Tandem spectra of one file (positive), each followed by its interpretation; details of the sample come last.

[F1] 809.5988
mass:89.0568, rel_int:10
mass:133.0853, rel_int:43
mass:134.0833, rel_int:14
mass:145.0850, rel_int:21
mass:177.1104, rel_int:21
mass:189.1143, rel_int:11
mass:199.1686, rel_int:47, ion:C12H23O2+
mass:200.1696, rel_int:11
mass:227.2007, rel_int:999, ion:C14H27O2+
mass:228.2029, rel_int:145
mass:229.2066, rel_int:15
mass:255.2317, rel_int:65, ion:C16H31O2+
mass:256.2371, rel_int:15
mass:271.2266, rel_int:13
mass:283.2582, rel_int:15
mass:302.2024, rel_int:17
mass:302.7151, rel_int:13
mass:327.2497, rel_int:17
mass:359.2786, rel_int:26
mass:477.3464, rel_int:11
mass:564.3704, rel_int:10
mass:615.4854, rel_int:13
mass:805.5933, rel_int:18
mass:806.5330, rel_int:13
mass:807.5833, rel_int:21
mass:809.5945, rel_int:103, ion:precursor
Tentative composition C42H86N2O10P+. This ion alone may not settle the call. RT 8.5 min.

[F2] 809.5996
mass:133.0840, rel_int:34
mass:134.0880, rel_int:15
mass:145.0883, rel_int:15
mass:171.1346, rel_int:30
mass:177.1126, rel_int:35
mass:189.1105, rel_int:42, ion:C9H17O4+
mass:199.1696, rel_int:43
mass:200.1702, rel_int:12
mass:227.2001, rel_int:999, ion:C14H27O2+
mass:228.2013, rel_int:129
mass:255.2320, rel_int:42, ion:C16H31O2+
mass:256.2381, rel_int:11
mass:283.2646, rel_int:32
mass:327.2577, rel_int:18
mass:371.2904, rel_int:11
mass:487.3148, rel_int:12
mass:805.5900, rel_int:29
mass:806.5660, rel_int:29
mass:809.5959, rel_int:102, ion:precursor
A weak lead: PS 36:0, C42H82NO10P, [M+NH4]+. This ion alone may not settle the call. RT 8.5 min.

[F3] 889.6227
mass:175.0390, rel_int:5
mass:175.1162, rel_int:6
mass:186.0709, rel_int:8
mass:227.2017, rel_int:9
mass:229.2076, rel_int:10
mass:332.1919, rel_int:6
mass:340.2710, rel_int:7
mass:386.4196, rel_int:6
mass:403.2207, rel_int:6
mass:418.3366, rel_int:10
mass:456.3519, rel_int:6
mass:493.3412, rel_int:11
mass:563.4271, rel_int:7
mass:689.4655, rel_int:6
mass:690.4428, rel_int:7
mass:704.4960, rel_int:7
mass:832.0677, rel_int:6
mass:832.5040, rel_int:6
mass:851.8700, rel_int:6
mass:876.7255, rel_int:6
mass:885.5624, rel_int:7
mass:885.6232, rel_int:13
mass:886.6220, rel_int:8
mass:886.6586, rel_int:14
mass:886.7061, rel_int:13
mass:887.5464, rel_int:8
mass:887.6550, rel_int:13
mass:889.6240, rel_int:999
Tentative composition C46H90NaO14+. A better scan would help confirm this. RT 8.7 min.

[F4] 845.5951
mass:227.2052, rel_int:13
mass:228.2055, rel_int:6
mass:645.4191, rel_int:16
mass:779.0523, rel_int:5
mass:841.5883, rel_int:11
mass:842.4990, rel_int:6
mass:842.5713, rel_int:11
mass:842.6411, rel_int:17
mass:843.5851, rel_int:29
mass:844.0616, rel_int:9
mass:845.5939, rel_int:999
Tentative composition C44H86NaO13+. RT 8.7 min.

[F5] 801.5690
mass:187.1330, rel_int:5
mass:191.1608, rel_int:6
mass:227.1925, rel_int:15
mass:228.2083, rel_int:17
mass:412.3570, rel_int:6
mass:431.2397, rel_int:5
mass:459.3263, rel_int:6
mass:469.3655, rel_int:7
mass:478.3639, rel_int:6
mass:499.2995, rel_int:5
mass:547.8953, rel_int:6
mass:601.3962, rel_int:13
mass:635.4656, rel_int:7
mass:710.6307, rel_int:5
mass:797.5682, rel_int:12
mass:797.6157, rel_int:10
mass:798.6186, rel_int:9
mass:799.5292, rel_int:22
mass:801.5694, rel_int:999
Tentative composition C42H82NaO12+. A better scan would help confirm this. RT 8.7 min.

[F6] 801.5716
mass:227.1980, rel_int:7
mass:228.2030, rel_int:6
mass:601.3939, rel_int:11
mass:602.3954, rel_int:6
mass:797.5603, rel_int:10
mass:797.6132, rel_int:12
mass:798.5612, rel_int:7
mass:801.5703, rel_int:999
Tentative composition C42H82NaO12+. A better scan would help confirm this. RT 8.7 min.

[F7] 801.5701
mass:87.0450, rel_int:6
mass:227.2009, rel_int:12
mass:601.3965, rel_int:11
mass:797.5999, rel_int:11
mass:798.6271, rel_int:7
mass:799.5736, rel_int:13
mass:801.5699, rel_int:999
Tentative composition C42H82NaO12+. A better scan would help confirm this. RT 8.8 min.

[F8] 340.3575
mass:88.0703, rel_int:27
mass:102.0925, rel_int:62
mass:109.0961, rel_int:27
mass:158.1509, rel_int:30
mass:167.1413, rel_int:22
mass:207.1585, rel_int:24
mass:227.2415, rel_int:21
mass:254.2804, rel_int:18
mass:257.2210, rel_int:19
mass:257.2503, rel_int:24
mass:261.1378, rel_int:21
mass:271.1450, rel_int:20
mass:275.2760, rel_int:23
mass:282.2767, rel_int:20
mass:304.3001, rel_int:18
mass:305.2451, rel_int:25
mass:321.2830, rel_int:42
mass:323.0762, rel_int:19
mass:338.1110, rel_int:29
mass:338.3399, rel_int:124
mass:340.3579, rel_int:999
Tentative composition C22H46NO+. RT 8.8 min.

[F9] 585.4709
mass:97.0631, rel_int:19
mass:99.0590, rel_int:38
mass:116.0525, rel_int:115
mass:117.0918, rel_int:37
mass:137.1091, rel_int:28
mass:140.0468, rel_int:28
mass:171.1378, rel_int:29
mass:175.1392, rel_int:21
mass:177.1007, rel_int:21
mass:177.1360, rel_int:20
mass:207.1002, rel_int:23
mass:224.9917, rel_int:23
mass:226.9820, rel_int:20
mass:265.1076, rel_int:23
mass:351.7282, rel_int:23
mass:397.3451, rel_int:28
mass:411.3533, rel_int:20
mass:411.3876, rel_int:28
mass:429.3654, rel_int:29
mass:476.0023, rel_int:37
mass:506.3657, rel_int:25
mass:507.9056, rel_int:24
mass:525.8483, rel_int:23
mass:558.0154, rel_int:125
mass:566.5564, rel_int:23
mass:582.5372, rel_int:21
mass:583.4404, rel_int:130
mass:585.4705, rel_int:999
Low-mass fragments fit 171.1378 C10H19O2+. RT 8.8 min.

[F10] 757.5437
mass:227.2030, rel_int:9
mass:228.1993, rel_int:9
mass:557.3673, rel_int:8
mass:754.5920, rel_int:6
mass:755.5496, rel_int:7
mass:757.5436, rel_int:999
Tentative composition C40H78NaO11+. This ion alone may not settle the call. RT 8.8 min.

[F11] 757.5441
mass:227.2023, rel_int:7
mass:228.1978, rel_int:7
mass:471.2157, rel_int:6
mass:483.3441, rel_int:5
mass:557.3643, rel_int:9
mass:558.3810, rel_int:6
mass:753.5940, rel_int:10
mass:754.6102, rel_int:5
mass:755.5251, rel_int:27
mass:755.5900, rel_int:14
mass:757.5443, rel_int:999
Tentative composition C40H78NaO11+. This ion alone may not settle the call. RT 8.8 min.

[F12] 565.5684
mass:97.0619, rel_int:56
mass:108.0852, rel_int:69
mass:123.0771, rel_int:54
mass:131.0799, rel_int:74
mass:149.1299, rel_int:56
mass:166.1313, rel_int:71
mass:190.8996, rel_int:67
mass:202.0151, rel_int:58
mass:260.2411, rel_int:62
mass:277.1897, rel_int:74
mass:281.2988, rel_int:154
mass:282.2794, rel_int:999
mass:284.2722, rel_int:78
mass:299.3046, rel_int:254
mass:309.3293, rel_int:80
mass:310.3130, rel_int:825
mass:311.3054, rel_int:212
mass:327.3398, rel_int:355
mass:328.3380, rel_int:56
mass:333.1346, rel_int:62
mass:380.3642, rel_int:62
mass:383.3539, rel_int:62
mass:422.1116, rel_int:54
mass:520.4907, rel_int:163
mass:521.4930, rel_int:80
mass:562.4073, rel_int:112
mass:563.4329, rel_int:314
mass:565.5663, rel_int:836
The ion is C36H73N2O2+. A better scan would help confirm this. RT 8.8 min.

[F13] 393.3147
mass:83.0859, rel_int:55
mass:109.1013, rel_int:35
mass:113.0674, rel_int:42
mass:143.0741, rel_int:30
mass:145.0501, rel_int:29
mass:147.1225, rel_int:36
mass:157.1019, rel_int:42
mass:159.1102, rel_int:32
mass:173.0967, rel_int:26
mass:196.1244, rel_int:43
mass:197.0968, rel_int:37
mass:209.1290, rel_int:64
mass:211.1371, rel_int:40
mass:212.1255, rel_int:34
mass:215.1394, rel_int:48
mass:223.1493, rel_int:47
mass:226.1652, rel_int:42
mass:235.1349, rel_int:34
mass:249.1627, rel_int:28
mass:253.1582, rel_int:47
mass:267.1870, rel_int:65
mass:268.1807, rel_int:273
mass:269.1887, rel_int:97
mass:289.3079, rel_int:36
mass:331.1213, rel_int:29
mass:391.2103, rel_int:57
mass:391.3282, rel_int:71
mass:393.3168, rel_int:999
Candidate ion formulas, none certain: C28H41O+ (score 0.35, explains 36%). Low-mass fragments fit 109.1013 C8H13+, 83.0859 C6H11+. RT 8.8 min.

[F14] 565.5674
mass:98.0543, rel_int:33
mass:117.0889, rel_int:56
mass:123.1147, rel_int:35
mass:146.1119, rel_int:34
mass:175.1375, rel_int:61
mass:225.1223, rel_int:39
mass:233.1725, rel_int:39
mass:281.3001, rel_int:104
mass:282.2791, rel_int:754, ion:C18H36NO+
mass:283.2770, rel_int:130
mass:288.2263, rel_int:42
mass:299.3045, rel_int:92, ion:C18H39N2O+
mass:300.3136, rel_int:49
mass:309.3253, rel_int:296, ion:C20H41N2+
mass:310.3103, rel_int:811, ion:C20H40NO+
mass:311.3122, rel_int:195
mass:312.2967, rel_int:36
mass:326.3034, rel_int:52, ion:C20H40NO2+
mass:327.3367, rel_int:184, ion:C20H43N2O+
mass:328.3429, rel_int:43
mass:357.1540, rel_int:40
mass:456.3329, rel_int:38
mass:476.9697, rel_int:36
mass:518.8362, rel_int:36
mass:548.4409, rel_int:40
mass:562.4193, rel_int:70
mass:563.4279, rel_int:57
mass:565.5673, rel_int:999, ion:precursor
Tentative composition C36H73N2O2+. RT 8.9 min.
Ranked candidates for C36H72N2O2 [M+H]+: N-[2-(hexadecanoylamino)ethyl]octadecanamide, CCCCCCCCCCCCCCCCCC(=O)NCCNC(=O)CCCCCCCCCCCCCCC, p=0.21; N-[4-(hexadecanoylamino)butyl]hexadecanamide, CCCCCCCCCCCCCCCC(=O)NCCCCNC(=O)CCCCCCCCCCCCCCC, p=0.16; something else, p=0.63

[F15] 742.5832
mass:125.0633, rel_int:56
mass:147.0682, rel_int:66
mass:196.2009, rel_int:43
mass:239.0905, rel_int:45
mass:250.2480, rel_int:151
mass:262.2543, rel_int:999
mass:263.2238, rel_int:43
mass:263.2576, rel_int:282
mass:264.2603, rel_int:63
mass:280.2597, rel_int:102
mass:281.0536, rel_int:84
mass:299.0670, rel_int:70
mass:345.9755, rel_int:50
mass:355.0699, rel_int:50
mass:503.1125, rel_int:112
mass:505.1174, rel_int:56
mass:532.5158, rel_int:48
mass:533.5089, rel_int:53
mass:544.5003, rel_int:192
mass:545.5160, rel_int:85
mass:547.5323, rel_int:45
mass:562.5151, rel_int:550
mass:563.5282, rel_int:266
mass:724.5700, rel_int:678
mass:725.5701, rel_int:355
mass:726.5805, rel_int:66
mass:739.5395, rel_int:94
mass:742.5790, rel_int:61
Tentative composition C42H80NO9+. A better scan would help confirm this. RT 8.9 min.

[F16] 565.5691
mass:89.0651, rel_int:29
mass:109.0999, rel_int:47, ion:C8H13+
mass:169.1531, rel_int:28
mass:175.1398, rel_int:40
mass:183.0759, rel_int:25
mass:233.1750, rel_int:28
mass:281.2931, rel_int:115, ion:C18H37N2+
mass:282.2787, rel_int:934, ion:C18H36NO+
mass:283.2843, rel_int:160
mass:284.2799, rel_int:63
mass:299.3047, rel_int:276, ion:C18H39N2O+
mass:300.3176, rel_int:57
mass:309.3269, rel_int:198
mass:310.3107, rel_int:835, ion:C20H40NO+
mass:311.3161, rel_int:242
mass:312.3102, rel_int:39
mass:320.1522, rel_int:32
mass:327.3378, rel_int:124
mass:328.3422, rel_int:47
mass:484.0298, rel_int:27
mass:507.3501, rel_int:28
mass:520.4888, rel_int:39
mass:545.5142, rel_int:40
mass:548.4102, rel_int:34
mass:562.5377, rel_int:27
mass:563.4226, rel_int:107
mass:563.5184, rel_int:39
mass:565.5646, rel_int:999, ion:precursor
[M+H]+ of C36H72N2O2; probably N-[2-(hexadecanoylamino)ethyl]octadecanamide, CCCCCCCCCCCCCCCCCC(=O)NCCNC(=O)CCCCCCCCCCCCCCC or a near isomer. RT 8.9 min.
Ranked candidates for C36H72N2O2 [M+H]+: N-[2-(hexadecanoylamino)ethyl]octadecanamide, CCCCCCCCCCCCCCCCCC(=O)NCCNC(=O)CCCCCCCCCCCCCCC, p=0.71; something else, p=0.29

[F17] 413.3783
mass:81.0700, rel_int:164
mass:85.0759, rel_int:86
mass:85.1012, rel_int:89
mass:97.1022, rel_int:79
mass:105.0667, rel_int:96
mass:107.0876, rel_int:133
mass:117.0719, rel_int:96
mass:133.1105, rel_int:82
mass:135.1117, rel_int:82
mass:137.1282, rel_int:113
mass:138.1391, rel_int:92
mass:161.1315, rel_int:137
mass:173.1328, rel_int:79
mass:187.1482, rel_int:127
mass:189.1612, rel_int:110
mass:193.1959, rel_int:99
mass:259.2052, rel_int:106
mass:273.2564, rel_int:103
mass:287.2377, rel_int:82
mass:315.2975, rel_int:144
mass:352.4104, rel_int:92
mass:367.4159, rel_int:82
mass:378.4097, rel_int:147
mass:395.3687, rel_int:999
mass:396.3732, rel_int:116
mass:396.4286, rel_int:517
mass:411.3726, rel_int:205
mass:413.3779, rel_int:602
Tentative composition C29H49O+. RT 8.9 min.

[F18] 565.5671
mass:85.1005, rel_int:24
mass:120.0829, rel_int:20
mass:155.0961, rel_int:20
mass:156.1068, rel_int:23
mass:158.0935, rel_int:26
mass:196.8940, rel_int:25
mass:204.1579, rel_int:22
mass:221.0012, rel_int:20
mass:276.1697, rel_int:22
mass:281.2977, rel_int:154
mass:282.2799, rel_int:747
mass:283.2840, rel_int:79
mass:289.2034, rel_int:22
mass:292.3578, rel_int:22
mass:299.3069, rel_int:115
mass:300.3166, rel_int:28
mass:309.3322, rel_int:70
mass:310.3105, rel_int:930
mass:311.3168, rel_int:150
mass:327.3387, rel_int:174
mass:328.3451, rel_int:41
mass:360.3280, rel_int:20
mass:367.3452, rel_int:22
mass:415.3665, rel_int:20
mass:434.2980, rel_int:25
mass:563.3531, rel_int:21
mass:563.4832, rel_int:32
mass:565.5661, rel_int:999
The ion is C36H73N2O2+. A better scan would help confirm this. RT 8.9 min.

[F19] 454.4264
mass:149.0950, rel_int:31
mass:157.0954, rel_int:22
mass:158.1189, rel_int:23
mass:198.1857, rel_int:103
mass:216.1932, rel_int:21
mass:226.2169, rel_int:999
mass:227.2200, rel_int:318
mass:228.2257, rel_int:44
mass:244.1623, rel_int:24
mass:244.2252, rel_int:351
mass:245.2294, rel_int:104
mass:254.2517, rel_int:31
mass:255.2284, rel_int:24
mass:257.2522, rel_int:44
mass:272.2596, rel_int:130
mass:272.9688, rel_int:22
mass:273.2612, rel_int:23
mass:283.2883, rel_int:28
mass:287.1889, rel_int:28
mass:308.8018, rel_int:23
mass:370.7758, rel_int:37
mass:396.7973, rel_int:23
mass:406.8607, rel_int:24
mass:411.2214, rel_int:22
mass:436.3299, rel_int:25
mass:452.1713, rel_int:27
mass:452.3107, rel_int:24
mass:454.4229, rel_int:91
The ion is C28H56NO3+. A better scan would help confirm this. RT 9.0 min.
